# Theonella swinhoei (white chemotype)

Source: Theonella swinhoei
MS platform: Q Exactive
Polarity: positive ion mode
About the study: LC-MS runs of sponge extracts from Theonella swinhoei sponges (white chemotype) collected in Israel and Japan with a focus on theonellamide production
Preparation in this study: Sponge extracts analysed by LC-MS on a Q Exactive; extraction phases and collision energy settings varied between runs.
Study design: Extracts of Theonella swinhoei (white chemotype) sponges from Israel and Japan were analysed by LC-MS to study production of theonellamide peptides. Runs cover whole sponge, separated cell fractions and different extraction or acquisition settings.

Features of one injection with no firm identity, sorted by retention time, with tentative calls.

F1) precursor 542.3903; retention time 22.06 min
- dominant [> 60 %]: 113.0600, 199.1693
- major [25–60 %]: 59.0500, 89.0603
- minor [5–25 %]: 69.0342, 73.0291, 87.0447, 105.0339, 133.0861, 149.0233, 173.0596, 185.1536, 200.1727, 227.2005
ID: By mass alone: 113.0600 C6H9O2+, 89.0603 C4H9O2+, 87.0447 C4H7O2+, 73.0291 C3H5O2+, 69.0342 C4H5O+, 59.0500 C3H7O+.

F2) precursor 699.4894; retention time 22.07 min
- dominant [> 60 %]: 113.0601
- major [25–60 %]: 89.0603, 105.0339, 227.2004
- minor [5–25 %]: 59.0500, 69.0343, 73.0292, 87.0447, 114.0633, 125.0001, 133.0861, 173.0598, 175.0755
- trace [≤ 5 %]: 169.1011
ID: By mass alone: 113.0601 C6H9O2+, 89.0603 C4H9O2+, 87.0447 C4H7O2+, 73.0292 C3H5O2+, 69.0343 C4H5O+, 59.0500 C3H7O+.

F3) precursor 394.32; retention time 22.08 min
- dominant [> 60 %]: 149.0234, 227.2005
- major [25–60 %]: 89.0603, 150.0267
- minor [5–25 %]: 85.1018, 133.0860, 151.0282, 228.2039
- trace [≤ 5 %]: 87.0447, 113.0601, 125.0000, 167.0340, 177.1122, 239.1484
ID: By mass alone: 89.0603 C4H9O2+, 85.1018 C6H13+.

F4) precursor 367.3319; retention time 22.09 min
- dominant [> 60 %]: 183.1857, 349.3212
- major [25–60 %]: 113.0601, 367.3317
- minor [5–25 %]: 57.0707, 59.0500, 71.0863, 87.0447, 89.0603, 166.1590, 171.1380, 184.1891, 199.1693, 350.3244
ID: By mass alone: 113.0601 C6H9O2+, 89.0603 C4H9O2+, 87.0447 C4H7O2+, 71.0863 C5H11+, 59.0500 C3H7O+, 57.0707 C4H9+.

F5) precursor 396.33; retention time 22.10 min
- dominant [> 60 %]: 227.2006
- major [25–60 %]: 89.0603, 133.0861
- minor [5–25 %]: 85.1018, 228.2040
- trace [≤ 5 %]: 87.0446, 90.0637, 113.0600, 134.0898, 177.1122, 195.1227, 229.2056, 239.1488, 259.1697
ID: By mass alone: 89.0603 C4H9O2+, 85.1018 C6H13+.

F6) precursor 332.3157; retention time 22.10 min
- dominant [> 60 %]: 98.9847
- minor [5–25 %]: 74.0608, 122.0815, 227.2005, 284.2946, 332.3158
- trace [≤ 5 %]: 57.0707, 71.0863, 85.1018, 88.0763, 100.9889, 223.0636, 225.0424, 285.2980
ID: By mass alone: 122.0815 C4H12NO3+, 74.0608 C3H8NO+.

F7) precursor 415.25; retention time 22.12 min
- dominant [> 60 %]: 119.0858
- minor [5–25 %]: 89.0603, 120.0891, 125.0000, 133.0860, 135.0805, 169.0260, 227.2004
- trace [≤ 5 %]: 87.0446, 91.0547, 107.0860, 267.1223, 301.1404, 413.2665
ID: By mass alone: 119.0858 C9H11+, 89.0603 C4H9O2+.

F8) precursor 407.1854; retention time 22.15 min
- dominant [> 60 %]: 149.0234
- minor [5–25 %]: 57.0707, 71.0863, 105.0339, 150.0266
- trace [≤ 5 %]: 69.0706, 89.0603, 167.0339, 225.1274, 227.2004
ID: By mass alone: 71.0863 C5H11+, 57.0707 C4H9+.

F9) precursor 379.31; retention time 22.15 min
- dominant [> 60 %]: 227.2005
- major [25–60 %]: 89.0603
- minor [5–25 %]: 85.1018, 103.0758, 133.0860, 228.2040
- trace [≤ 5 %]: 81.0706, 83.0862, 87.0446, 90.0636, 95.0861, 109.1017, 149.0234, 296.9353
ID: By mass alone: 103.0758 C5H11O2+, 89.0603 C4H9O2+, 85.1018 C6H13+.

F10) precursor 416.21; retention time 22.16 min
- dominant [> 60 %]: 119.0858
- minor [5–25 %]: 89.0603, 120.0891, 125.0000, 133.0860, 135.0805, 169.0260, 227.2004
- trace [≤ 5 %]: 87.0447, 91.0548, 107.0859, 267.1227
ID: By mass alone: 119.0858 C9H11+, 89.0603 C4H9O2+.

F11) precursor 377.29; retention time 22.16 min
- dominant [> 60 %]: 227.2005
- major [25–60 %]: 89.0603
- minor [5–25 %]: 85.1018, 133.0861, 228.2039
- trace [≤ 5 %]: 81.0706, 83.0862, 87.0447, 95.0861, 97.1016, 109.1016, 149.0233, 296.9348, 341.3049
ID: By mass alone: 89.0603 C4H9O2+, 85.1018 C6H13+.

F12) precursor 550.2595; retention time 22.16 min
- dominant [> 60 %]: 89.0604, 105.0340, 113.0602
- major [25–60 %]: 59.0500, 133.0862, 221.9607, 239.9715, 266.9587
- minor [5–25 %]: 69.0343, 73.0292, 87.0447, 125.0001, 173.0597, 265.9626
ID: By mass alone: 113.0602 C6H9O2+, 89.0604 C4H9O2+, 87.0447 C4H7O2+, 73.0292 C3H5O2+, 69.0343 C4H5O+, 59.0500 C3H7O+.

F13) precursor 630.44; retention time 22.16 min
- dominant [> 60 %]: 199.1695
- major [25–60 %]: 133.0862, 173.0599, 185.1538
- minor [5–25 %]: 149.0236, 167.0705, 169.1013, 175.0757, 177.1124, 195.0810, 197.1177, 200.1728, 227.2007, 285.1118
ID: Unknown.

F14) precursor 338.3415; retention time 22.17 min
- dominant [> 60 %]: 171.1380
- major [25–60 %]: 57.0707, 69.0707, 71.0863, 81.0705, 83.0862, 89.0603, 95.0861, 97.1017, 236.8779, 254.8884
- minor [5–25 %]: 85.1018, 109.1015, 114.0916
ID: By mass alone: 114.0916 C6H12NO+, 109.1015 C8H13+, 97.1017 C7H13+, 95.0861 C7H11+, 89.0603 C4H9O2+, 85.1018 C6H13+, 83.0862 C6H11+, 81.0705 C6H9+, 71.0863 C5H11+, 69.0707 C5H9+, 57.0707 C4H9+.

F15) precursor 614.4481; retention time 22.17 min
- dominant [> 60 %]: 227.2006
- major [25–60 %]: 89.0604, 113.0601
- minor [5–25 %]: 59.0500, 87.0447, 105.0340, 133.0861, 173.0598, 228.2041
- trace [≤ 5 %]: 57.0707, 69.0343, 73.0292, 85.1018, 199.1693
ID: By mass alone: 113.0601 C6H9O2+, 89.0604 C4H9O2+, 87.0447 C4H7O2+, 59.0500 C3H7O+.

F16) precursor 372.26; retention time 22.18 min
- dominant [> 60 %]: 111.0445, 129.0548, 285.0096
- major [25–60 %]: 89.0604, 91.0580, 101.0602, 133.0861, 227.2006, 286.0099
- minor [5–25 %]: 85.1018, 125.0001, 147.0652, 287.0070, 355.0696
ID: By mass alone: 111.0445 C6H7O2+, 101.0602 C5H9O2+, 89.0604 C4H9O2+, 85.1018 C6H13+.

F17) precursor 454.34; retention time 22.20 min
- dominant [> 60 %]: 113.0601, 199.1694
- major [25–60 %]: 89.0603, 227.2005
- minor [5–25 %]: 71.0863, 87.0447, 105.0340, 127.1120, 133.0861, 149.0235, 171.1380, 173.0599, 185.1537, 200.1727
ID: By mass alone: 127.1120 C8H15O+, 113.0601 C6H9O2+, 89.0603 C4H9O2+, 87.0447 C4H7O2+, 71.0863 C5H11+.

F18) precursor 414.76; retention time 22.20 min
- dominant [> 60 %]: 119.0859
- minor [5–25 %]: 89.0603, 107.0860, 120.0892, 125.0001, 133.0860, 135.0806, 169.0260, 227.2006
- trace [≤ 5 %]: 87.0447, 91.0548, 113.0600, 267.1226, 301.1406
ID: By mass alone: 119.0859 C9H11+, 107.0860 C8H11+, 89.0603 C4H9O2+.

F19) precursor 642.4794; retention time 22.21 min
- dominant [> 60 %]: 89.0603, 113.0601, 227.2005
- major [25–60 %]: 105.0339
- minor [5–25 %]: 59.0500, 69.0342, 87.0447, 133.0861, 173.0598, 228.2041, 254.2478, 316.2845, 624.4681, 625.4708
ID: By mass alone: 113.0601 C6H9O2+, 89.0603 C4H9O2+, 87.0447 C4H7O2+, 69.0342 C4H5O+, 59.0500 C3H7O+.

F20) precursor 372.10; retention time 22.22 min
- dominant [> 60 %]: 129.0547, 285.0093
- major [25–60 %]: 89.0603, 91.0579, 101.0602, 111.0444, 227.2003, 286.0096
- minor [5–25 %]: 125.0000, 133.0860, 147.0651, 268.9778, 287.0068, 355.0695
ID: By mass alone: 111.0444 C6H7O2+, 101.0602 C5H9O2+, 89.0603 C4H9O2+.

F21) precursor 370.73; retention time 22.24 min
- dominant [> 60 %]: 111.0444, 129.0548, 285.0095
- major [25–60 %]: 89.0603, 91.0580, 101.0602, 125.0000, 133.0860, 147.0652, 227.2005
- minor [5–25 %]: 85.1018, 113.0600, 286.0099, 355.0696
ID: By mass alone: 113.0600 C6H9O2+, 111.0444 C6H7O2+, 101.0602 C5H9O2+, 89.0603 C4H9O2+, 85.1018 C6H13+.

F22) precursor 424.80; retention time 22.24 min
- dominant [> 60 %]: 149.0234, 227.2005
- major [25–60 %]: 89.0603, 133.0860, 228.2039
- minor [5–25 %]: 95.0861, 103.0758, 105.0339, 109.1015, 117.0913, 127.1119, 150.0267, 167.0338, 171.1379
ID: By mass alone: 117.0913 C6H13O2+, 109.1015 C8H13+, 103.0758 C5H11O2+, 95.0861 C7H11+, 89.0603 C4H9O2+.

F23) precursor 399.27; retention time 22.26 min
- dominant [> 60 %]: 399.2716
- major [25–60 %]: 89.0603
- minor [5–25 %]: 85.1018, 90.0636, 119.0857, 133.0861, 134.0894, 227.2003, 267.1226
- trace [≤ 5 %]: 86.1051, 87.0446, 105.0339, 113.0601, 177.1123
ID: By mass alone: 119.0857 C9H11+, 113.0601 C6H9O2+, 89.0603 C4H9O2+, 87.0446 C4H7O2+, 85.1018 C6H13+.

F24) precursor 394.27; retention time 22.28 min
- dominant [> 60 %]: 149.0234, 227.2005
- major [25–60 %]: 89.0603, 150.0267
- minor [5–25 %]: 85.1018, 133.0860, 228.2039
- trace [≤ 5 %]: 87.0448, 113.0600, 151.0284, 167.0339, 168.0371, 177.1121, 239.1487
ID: By mass alone: 89.0603 C4H9O2+, 85.1018 C6H13+.

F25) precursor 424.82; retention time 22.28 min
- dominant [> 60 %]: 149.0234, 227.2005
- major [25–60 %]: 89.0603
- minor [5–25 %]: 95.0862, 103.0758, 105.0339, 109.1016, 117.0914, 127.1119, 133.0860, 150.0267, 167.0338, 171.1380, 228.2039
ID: By mass alone: 117.0914 C6H13O2+, 109.1016 C8H13+, 103.0758 C5H11O2+, 95.0862 C7H11+, 89.0603 C4H9O2+.

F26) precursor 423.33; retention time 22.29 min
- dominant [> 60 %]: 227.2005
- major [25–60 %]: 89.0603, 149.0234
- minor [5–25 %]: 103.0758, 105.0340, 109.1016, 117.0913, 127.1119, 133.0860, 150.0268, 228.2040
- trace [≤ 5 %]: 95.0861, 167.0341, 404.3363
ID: By mass alone: 117.0913 C6H13O2+, 109.1016 C8H13+, 103.0758 C5H11O2+, 89.0603 C4H9O2+.

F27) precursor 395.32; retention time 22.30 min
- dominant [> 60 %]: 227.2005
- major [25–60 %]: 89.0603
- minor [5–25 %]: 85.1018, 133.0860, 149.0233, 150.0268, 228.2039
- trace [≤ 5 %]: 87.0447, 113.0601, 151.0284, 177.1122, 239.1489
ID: By mass alone: 89.0603 C4H9O2+, 85.1018 C6H13+.

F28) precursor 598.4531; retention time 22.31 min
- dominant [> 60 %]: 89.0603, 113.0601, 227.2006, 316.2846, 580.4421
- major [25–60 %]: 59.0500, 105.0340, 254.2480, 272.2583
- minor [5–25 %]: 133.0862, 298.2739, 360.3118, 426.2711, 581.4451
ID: By mass alone: 113.0601 C6H9O2+, 89.0603 C4H9O2+, 59.0500 C3H7O+.

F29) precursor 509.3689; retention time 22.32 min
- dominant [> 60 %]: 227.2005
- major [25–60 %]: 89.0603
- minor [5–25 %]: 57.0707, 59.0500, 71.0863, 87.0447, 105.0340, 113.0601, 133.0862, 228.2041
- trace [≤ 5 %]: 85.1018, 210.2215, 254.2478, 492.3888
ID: By mass alone: 113.0601 C6H9O2+, 89.0603 C4H9O2+, 87.0447 C4H7O2+, 71.0863 C5H11+, 59.0500 C3H7O+, 57.0707 C4H9+.
